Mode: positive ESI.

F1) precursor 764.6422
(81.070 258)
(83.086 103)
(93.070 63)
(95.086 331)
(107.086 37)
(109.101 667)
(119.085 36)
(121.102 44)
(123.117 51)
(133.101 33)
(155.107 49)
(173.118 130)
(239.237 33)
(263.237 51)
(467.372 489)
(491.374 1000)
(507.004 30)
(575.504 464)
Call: Tentative composition C46H86NO7+. tR 20.8 min.
Assigned peaks: 575.504: C37H67O4+; 491.374: C30H51O5+; 467.372: C28H51O5+; 263.237: C18H31O+; 173.118: C9H17O3+; 155.107: C9H15O2+; 123.117: C9H15+; 121.102: C9H13+; 109.101: C8H13+; 95.086: C7H11+; 93.070: C7H9+; 83.086: C6H11+; 81.070: C6H9+

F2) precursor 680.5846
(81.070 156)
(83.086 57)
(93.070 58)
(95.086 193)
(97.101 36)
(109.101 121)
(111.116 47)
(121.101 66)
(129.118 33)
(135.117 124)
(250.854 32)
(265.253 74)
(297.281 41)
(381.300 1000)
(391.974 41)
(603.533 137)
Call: Likely formula C41H74O6 ([M+NH4]+, ion C41H78NO6+). Class: Glycerolipids. (p = 0.99). tR 20.9 min.
Assigned peaks: 603.533: C39H71O4+ (C2H7NO2 lost); 381.300: C23H41O4+; 265.253: C18H33O+; 135.117: C10H15+; 121.101: C9H13+; 111.116: C8H15+; 109.101: C8H13+; 95.086: C7H11+; 93.070: C7H9+; 83.086: C6H11+; 81.070: C6H9+

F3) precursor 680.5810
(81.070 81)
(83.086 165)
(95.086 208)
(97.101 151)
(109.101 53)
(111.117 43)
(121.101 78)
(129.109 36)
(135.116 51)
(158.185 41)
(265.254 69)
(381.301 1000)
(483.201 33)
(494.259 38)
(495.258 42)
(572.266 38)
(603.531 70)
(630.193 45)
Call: Likely formula C41H74O6 ([M+NH4]+, ion C41H78NO6+). Class: Glycerolipids. (p = 0.98). tR 20.9 min.
Assigned peaks: 381.301: C23H41O4+; 265.254: C18H33O+; 135.116: C10H15+; 121.101: C9H13+; 111.117: C8H15+; 109.101: C8H13+; 97.101: C7H13+; 95.086: C7H11+; 83.086: C6H11+; 81.070: C6H9+

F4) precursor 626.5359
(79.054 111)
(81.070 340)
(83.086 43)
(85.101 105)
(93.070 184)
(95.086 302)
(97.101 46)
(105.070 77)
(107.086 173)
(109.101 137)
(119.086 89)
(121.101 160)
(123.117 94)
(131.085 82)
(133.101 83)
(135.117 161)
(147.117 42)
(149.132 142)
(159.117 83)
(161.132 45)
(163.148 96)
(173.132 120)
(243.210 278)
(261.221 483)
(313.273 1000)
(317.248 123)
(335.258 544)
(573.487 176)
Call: Tentative composition C37H72NO6+. tR 21.0 min.
Assigned peaks: 573.487: C37H65O4+ (2 H2O + NH3 lost); 335.258: C21H35O3+; 317.248: C21H33O2+; 313.273: C19H37O3+; 261.221: C18H29O+; 243.210: C18H27+; 173.132: C13H17+; 163.148: C12H19+; 161.132: C12H17+; 159.117: C12H15+; 149.132: C11H17+; 147.117: C11H15+; 135.117: C10H15+; 133.101: C10H13+; 131.085: C10H11+; 123.117: C9H15+; 121.101: C9H13+; 119.086: C9H11+; 109.101: C8H13+; 107.086: C8H11+; 105.070: C8H9+; 97.101: C7H13+; 95.086: C7H11+; 93.070: C7H9+; 85.101: C6H13+; 83.086: C6H11+; 81.070: C6H9+; 79.054: C6H7+

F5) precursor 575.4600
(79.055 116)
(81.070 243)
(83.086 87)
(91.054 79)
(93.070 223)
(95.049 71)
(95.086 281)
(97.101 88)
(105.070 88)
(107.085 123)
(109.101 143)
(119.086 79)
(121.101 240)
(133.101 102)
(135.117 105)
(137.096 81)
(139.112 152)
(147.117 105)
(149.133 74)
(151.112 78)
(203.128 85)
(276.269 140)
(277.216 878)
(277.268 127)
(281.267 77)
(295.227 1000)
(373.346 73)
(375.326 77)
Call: Small ions: 151.112 C10H15O+, 149.133 C11H17+, 147.117 C11H15+, 139.112 C9H15O+, 137.096 C9H13O+, 135.117 C10H15+, 133.101 C10H13+, 121.101 C9H13+, 119.086 C9H11+, 109.101 C8H13+, 107.085 C8H11+, 105.070 C8H9+, 97.101 C7H13+, 95.086 C7H11+, 95.049 C6H7O+, 93.070 C7H9+, 91.054 C7H7+, 83.086 C6H11+, 81.070 C6H9+, 79.055 C6H7+. tR 20.8 min.

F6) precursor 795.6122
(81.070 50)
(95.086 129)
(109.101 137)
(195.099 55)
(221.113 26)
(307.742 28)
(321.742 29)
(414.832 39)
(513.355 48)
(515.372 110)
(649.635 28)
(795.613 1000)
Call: Tentative composition C48H84NaO7+. tR 20.8 min.
Assigned peaks: 795.613: precursor; 513.355: C30H50NaO5+; 195.099: C9H16NaO3+; 109.101: C8H13+; 95.086: C7H11+; 81.070: C6H9+

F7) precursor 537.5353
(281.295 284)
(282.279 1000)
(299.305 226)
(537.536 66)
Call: Tentatively N-[2-(hexadecanoylamino)ethyl]hexadecanamide, CCCCCCCCCCCCCCCC(=O)NCCNC(=O)CCCCCCCCCCCCCCC or a related isomer (C34H68N2O2, [M+H]+). Class: Fatty Acyls. (p = 0.58). tR 21.0 min.
Assigned peaks: 537.536: precursor; 299.305: C18H39N2O+; 282.279: C18H36NO+; 281.295: C18H37N2+
Chance of each structure for C34H68N2O2 [M+H]+: N-[2-(hexadecanoylamino)ethyl]hexadecanamide, CCCCCCCCCCCCCCCC(=O)NCCNC(=O)CCCCCCCCCCCCCCC: 58%; 2-hexyl-N-[2-(2-hexyldecanoylamino)ethyl]decanamide, CCCCCCCCC(CCCCCC)C(=O)NCCNC(=O)C(CCCCCC)CCCCCCCC: 4%; other: 38%

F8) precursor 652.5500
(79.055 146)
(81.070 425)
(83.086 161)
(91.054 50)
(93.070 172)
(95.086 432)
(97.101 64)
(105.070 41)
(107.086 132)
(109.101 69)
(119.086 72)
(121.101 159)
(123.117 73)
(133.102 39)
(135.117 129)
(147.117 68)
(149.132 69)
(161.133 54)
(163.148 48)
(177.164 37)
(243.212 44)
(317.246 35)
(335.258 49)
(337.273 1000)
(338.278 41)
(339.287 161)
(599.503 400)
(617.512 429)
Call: Tentative composition C39H74NO6+. tR 20.9 min.
Assigned peaks: 617.512: C39H69O5+ (H2O + NH3 lost); 599.503: C39H67O4+ (2 H2O + NH3 lost); 337.273: C21H37O3+; 335.258: C21H35O3+; 243.212: C18H27+; 163.148: C12H19+; 161.133: C12H17+; 149.132: C11H17+; 147.117: C11H15+; 135.117: C10H15+; 123.117: C9H15+; 121.101: C9H13+; 119.086: C9H11+; 109.101: C8H13+; 107.086: C8H11+; 105.070: C8H9+; 97.101: C7H13+; 95.086: C7H11+; 93.070: C7H9+; 91.054: C7H7+; 83.086: C6H11+; 81.070: C6H9+; 79.055: C6H7+

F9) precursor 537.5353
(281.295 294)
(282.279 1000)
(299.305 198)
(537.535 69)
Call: Tentatively N-[2-(hexadecanoylamino)ethyl]hexadecanamide, CCCCCCCCCCCCCCCC(=O)NCCNC(=O)CCCCCCCCCCCCCCC or a related isomer (C34H68N2O2, [M+H]+). Class: Fatty Acyls. (p = 0.58). tR 20.9 min.
Assigned peaks: 537.535: precursor; 299.305: C18H39N2O+; 282.279: C18H36NO+; 281.295: C18H37N2+
Chance of each structure for C34H68N2O2 [M+H]+: N-[2-(hexadecanoylamino)ethyl]hexadecanamide, CCCCCCCCCCCCCCCC(=O)NCCNC(=O)CCCCCCCCCCCCCCC: 58%; 2-hexyl-N-[2-(2-hexyldecanoylamino)ethyl]decanamide, CCCCCCCCC(CCCCCC)C(=O)NCCNC(=O)C(CCCCCC)CCCCCCCC: 4%; other: 38%

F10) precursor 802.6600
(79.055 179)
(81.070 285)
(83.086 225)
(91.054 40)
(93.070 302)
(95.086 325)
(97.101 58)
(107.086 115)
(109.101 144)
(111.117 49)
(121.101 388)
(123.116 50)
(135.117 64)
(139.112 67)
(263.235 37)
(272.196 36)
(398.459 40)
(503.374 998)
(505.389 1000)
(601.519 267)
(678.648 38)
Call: Small ions: 139.112 C9H15O+, 135.117 C10H15+, 121.101 C9H13+, 109.101 C8H13+, 107.086 C8H11+, 97.101 C7H13+, 95.086 C7H11+, 93.070 C7H9+, 83.086 C6H11+, 81.070 C6H9+, 79.055 C6H7+. tR 20.8 min.

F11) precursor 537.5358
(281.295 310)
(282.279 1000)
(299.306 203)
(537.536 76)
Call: Tentatively N-[2-(hexadecanoylamino)ethyl]hexadecanamide, CCCCCCCCCCCCCCCC(=O)NCCNC(=O)CCCCCCCCCCCCCCC or a related isomer (C34H68N2O2, [M+H]+). Class: Fatty Acyls. (p = 0.58). tR 20.8 min.
Assigned peaks: 537.536: precursor; 299.306: C18H39N2O+; 282.279: C18H36NO+; 281.295: C18H37N2+
Chance of each structure for C34H68N2O2 [M+H]+: N-[2-(hexadecanoylamino)ethyl]hexadecanamide, CCCCCCCCCCCCCCCC(=O)NCCNC(=O)CCCCCCCCCCCCCCC: 58%; 2-hexyl-N-[2-(2-hexyldecanoylamino)ethyl]decanamide, CCCCCCCCC(CCCCCC)C(=O)NCCNC(=O)C(CCCCCC)CCCCCCCC: 4%; other: 38%

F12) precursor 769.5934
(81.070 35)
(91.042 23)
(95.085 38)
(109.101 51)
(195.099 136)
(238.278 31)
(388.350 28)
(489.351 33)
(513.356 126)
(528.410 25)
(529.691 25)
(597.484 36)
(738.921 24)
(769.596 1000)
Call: Likely formula C46H82O7 ([M+Na]+, ion C46H82NaO7+). (p = 0.89). tR 20.7 min.
Assigned peaks: 769.596: precursor; 597.484: C37H66NaO4+; 513.356: C30H50NaO5+; 195.099: C9H16NaO3+; 109.101: C8H13+; 95.085: C7H11+; 81.070: C6H9+

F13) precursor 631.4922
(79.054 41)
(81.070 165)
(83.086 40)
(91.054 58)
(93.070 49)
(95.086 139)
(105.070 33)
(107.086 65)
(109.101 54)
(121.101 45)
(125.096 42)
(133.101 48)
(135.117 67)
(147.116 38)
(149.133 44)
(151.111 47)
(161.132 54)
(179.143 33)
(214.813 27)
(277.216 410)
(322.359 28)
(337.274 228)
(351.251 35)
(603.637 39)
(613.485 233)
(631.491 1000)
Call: Likely formula C39H66O6 ([M+H]+, ion C39H67O6+). Class: Glycerolipids. (p = 0.91). tR 20.9 min.
Assigned peaks: 631.491: precursor; 613.485: C39H65O5+ (H2O lost); 337.274: C21H37O3+; 277.216: C18H29O2+; 179.143: C12H19O+; 161.132: C12H17+; 151.111: C10H15O+; 149.133: C11H17+; 147.116: C11H15+; 135.117: C10H15+; 133.101: C10H13+; 125.096: C8H13O+; 121.101: C9H13+; 109.101: C8H13+; 107.086: C8H11+; 105.070: C8H9+; 95.086: C7H11+; 93.070: C7H9+; 91.054: C7H7+; 83.086: C6H11+; 81.070: C6H9+; 79.054: C6H7+

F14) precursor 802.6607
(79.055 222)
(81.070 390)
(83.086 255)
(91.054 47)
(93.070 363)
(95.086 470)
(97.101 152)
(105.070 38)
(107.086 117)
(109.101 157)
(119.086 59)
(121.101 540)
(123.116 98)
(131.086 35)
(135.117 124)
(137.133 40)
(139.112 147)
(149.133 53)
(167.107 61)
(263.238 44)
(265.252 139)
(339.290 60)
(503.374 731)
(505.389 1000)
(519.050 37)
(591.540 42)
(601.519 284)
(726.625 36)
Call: Small ions: 149.133 C11H17+, 139.112 C9H15O+, 135.117 C10H15+, 123.116 C9H15+, 121.101 C9H13+, 119.086 C9H11+, 109.101 C8H13+, 107.086 C8H11+, 97.101 C7H13+, 95.086 C7H11+, 93.070 C7H9+, 83.086 C6H11+, 81.070 C6H9+, 79.055 C6H7+. tR 20.8 min.

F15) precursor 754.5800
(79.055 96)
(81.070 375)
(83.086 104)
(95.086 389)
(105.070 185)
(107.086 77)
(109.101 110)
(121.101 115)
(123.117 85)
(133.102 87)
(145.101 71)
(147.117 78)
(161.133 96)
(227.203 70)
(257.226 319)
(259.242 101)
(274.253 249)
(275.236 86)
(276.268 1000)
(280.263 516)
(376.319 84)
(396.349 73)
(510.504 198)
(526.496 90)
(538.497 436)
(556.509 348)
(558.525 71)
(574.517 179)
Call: Likely formula C43H79NO9 ([M+H]+, ion C43H80NO9+). (p = 0.89). tR 20.7 min.
Assigned peaks: 558.525: C37H68NO2+; 556.509: C37H66NO2+; 510.504: C36H64N+; 396.349: C24H46NO3+; 280.263: C18H34NO+; 276.268: C19H34N+; 275.236: C19H31O+; 274.253: C19H32N+; 259.242: C19H31+; 257.226: C19H29+; 161.133: C12H17+; 147.117: C11H15+; 145.101: C11H13+; 133.102: C10H13+; 123.117: C9H15+; 121.101: C9H13+; 109.101: C8H13+; 107.086: C8H11+; 105.070: C8H9+; 95.086: C7H11+; 83.086: C6H11+; 81.070: C6H9+; 79.055: C6H7+

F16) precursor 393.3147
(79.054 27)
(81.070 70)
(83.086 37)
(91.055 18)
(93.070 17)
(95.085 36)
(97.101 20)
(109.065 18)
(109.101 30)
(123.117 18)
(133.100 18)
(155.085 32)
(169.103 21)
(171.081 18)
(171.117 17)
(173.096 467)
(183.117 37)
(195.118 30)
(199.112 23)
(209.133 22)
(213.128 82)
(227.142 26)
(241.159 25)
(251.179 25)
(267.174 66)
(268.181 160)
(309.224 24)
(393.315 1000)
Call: Tentative composition C28H41O+. (p = 0.84). tR 20.9 min.
Assigned peaks: 393.315: precursor; 268.181: C19H24O+•; 267.174: C19H23O+; 251.179: C19H23+; 241.159: C17H21O+; 227.142: C16H19O+; 213.128: C15H17O+; 209.133: C16H17+; 199.112: C14H15O+; 183.117: C14H15+; 173.096: C12H13O+; 155.085: C12H11+; 109.101: C8H13+; 97.101: C7H13+; 95.085: C7H11+; 83.086: C6H11+; 81.070: C6H9+; 79.054: C6H7+
Chance of each structure: Ergosterol peroxide, CC(C)C(C)C=CC(C)C1CCC2C1(C)CCC1C23C=CC2(CC(O)CCC12C)OO3 as [M+H-2H2O]+: 30%; ergosta-4,6,8,22-tetraen-3-one, CC(C)C(C)C=CC(C)C1CCC2C3=C(CCC21C)C1(C)CCC(=O)C=C1C=C3 as [M+H]+: 17%; CC(C)C(C)C=CC(C)C1CCC2C3C=CC4=CC(=O)CCC4(C)C3=CCC12C as [M+H]+: 10%; other: 43%

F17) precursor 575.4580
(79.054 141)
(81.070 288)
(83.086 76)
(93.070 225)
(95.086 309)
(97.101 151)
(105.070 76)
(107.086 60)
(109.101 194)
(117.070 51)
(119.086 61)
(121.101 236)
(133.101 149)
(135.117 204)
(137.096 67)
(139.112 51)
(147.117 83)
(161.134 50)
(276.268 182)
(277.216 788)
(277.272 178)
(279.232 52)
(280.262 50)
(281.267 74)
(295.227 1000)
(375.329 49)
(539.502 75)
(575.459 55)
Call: Small ions: 147.117 C11H15+, 137.096 C9H13O+, 135.117 C10H15+, 133.101 C10H13+, 121.101 C9H13+, 117.070 C9H9+, 109.101 C8H13+, 107.086 C8H11+, 105.070 C8H9+, 97.101 C7H13+, 95.086 C7H11+, 93.070 C7H9+, 83.086 C6H11+, 81.070 C6H9+, 79.054 C6H7+. tR 20.8 min.

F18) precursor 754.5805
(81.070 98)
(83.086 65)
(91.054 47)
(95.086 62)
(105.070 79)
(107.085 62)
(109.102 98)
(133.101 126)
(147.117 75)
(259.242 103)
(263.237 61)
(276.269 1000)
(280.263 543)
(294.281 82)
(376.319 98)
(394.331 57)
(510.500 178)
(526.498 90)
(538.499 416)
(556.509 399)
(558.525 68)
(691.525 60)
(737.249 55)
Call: Likely formula C43H79NO9 ([M+H]+, ion C43H80NO9+). (p = 0.89). tR 21.0 min.
Assigned peaks: 558.525: C37H68NO2+; 556.509: C37H66NO2+; 526.498: C36H64NO+; 394.331: C24H44NO3+; 376.319: C24H42NO2+; 280.263: C18H34NO+; 276.269: C19H34N+; 263.237: C18H31O+; 259.242: C19H31+; 147.117: C11H15+; 133.101: C10H13+; 109.102: C8H13+; 107.085: C8H11+; 105.070: C8H9+; 95.086: C7H11+; 91.054: C7H7+; 83.086: C6H11+; 81.070: C6H9+

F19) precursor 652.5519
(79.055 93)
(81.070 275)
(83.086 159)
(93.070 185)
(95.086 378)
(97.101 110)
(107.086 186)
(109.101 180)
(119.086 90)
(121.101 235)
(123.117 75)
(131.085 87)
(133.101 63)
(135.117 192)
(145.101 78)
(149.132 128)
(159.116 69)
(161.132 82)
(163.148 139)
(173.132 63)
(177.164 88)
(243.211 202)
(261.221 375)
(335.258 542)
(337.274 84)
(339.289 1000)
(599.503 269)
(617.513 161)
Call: Tentative composition C39H74NO6+. tR 21.0 min.
Assigned peaks: 617.513: C39H69O5+ (H2O + NH3 lost); 599.503: C39H67O4+ (2 H2O + NH3 lost); 339.289: C21H39O3+; 337.274: C21H37O3+; 335.258: C21H35O3+; 261.221: C18H29O+; 243.211: C18H27+; 177.164: C13H21+; 173.132: C13H17+; 163.148: C12H19+; 161.132: C12H17+; 159.116: C12H15+; 149.132: C11H17+; 145.101: C11H13+; 135.117: C10H15+; 133.101: C10H13+; 131.085: C10H11+; 123.117: C9H15+; 121.101: C9H13+; 119.086: C9H11+; 109.101: C8H13+; 107.086: C8H11+; 97.101: C7H13+; 95.086: C7H11+; 93.070: C7H9+; 83.086: C6H11+; 81.070: C6H9+; 79.055: C6H7+

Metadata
Species: Fusarium culmorum
MS platform: Q-Exactive
Preparation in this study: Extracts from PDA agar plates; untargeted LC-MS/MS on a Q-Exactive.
Study design: Interaction between the fungus Fusarium culmorum and the bacterium Serratia plymuthica grown on PDA agar plates. Extracts from the interaction zone are compared with the monocultures and the medium alone using untargeted metabolomics.
Treatment: monoculture
Medium: PDA agar
Project: Fusarium - Serratia Interaction
Accession: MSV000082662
